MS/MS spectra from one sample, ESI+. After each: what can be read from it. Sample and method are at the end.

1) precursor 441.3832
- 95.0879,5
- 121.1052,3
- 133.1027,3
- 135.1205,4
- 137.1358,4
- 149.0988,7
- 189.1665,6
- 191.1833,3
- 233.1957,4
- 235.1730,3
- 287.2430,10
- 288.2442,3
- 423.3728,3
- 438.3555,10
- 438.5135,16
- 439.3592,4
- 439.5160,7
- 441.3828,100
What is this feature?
Losses from the precursor: H2O to 423.3728. Formula: undetermined. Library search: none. Elutes at 8.9 min.

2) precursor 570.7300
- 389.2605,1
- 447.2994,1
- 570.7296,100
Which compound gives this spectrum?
Reads as inorganic or metal-containing ion. A better scan would help confirm this. Elutes at 10.0 min.

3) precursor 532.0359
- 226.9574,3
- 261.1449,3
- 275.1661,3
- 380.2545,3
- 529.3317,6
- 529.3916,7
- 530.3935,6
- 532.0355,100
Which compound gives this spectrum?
Reads as inorganic or metal-containing ion. A better scan would help confirm this. Elutes at 9.6 min.

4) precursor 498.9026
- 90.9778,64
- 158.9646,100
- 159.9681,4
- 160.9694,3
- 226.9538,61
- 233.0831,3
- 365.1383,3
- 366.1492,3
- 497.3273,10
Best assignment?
Likely salt cluster ion: C7H3O10F6Na6+. Elutes at 11.7 min.

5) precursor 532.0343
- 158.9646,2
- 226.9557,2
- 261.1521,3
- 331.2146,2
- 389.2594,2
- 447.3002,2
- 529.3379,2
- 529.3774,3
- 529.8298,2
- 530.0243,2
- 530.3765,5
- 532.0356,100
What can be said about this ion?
Reads as inorganic or metal-containing ion. A better scan would help confirm this. Elutes at 9.6 min.

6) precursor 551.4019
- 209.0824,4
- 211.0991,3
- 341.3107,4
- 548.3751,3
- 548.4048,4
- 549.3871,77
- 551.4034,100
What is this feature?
Formula candidates: C38H51N2O+ (score 0.11, explains 89%). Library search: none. Elutes at 9.1 min.

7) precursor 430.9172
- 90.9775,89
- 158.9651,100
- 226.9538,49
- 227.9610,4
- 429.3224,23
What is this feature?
Likely salt cluster ion: C6H6O12Na7+. Elutes at 11.3 min.

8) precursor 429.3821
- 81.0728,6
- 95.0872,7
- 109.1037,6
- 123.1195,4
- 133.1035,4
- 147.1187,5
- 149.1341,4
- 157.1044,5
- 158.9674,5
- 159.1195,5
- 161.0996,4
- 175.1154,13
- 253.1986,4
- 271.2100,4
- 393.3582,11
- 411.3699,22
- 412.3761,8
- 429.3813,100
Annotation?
Losses from the precursor: H2O to 411.3699, 2 H2O to 393.3582. Small ions: 149.1341 C11H17+, 95.0872 C7H11+. Formula: undetermined. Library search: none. Elutes at 9.4 min.

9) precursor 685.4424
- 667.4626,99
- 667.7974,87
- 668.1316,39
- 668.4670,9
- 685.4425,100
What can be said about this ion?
Best ion formula, uncertain: C42H63NaO4P+. This ion alone may not settle the call. Some main peaks are unassigned, so the spectrum may be mixed. Elutes at 11.3 min.

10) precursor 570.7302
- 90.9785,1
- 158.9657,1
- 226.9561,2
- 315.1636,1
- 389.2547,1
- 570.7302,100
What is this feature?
Reads as inorganic or metal-containing ion. Elutes at 10.0 min.

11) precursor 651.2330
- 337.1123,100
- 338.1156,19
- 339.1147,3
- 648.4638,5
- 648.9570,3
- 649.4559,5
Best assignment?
Formula candidates: C31H39O15+ (score 0.14, explains 72%). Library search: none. Elutes at 9.0 min.

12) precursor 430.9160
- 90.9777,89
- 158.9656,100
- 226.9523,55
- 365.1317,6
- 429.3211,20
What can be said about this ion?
Reads as inorganic or metal-containing ion. Elutes at 11.8 min.

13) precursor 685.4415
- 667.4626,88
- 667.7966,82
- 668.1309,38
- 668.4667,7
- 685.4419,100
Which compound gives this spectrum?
The ion is C42H63NaO4P+. This ion alone may not settle the call. Some main peaks are unassigned, so the spectrum may be mixed. Elutes at 11.4 min.

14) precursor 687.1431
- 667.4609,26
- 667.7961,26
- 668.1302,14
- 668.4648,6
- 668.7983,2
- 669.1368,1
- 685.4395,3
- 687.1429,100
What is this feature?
Reads as inorganic or metal-containing ion. A better scan would help confirm this. Elutes at 11.5 min.

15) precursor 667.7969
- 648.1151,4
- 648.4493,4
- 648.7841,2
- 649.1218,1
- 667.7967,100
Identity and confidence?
Reads as inorganic or metal-containing ion. A better scan would help confirm this. Elutes at 11.2 min.

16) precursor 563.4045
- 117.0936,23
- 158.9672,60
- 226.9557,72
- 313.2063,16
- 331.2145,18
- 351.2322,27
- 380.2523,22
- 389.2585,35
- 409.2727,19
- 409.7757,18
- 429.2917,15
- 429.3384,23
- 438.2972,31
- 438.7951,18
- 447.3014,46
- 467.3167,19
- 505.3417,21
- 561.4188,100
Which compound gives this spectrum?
Formula: undetermined. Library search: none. Elutes at 10.0 min.

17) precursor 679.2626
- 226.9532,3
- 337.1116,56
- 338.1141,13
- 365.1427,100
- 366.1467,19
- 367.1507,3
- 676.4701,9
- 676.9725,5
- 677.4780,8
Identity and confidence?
Formula candidates: C33H43O15+ (score 0.41, explains 67%). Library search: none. Elutes at 9.8 min.

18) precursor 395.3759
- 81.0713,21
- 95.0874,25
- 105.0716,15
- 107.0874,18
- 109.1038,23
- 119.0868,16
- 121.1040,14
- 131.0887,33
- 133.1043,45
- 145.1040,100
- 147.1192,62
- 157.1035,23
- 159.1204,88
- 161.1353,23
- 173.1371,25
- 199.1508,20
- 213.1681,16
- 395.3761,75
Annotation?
Small ions: 107.0874 C8H11+, 95.0874 C7H11+, 81.0713 C6H9+. Formula: undetermined. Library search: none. Elutes at 9.2 min.

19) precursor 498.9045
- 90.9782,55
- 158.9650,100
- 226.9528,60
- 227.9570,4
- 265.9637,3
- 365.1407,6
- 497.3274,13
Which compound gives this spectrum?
Likely salt cluster ion: C7H3O10F6Na6+. Elutes at 11.3 min.

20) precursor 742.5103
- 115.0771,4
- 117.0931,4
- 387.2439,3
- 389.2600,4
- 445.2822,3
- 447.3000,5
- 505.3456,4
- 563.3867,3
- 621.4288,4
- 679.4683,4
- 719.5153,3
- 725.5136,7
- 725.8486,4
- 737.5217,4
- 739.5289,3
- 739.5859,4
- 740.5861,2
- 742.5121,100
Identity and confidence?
Small ions: 117.0931 C6H13O2+, 115.0771 C6H11O2+. Formula: undetermined. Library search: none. Elutes at 9.5 min.

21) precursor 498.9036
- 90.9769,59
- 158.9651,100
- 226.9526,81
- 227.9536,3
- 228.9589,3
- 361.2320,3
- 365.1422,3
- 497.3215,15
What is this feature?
Likely salt cluster ion: C7H3O10F6Na6+. Elutes at 11.5 min.

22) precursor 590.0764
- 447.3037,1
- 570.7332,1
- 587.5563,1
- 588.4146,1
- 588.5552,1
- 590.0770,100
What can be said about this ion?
Reads as inorganic or metal-containing ion. Elutes at 10.2 min.

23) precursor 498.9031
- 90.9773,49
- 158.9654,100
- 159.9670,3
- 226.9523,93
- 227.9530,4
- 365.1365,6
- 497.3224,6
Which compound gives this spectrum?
Likely salt cluster ion: C7H3O10F6Na6+. Elutes at 11.9 min.

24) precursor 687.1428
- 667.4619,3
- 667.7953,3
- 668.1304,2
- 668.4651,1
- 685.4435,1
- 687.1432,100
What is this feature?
Reads as inorganic or metal-containing ion. A better scan would help confirm this. Elutes at 11.5 min.

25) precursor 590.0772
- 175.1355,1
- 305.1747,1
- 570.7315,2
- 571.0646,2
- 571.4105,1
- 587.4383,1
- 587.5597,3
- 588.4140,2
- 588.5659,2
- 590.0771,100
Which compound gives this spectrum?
Reads as inorganic or metal-containing ion. Elutes at 10.2 min.

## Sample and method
Mass spectrometer: impact
Run type: blank
Method: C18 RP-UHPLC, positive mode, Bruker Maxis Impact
Dataset: SEED - Disease-associated microbial species, for disease diagnosis and preventionof Type I diabetes
Accession: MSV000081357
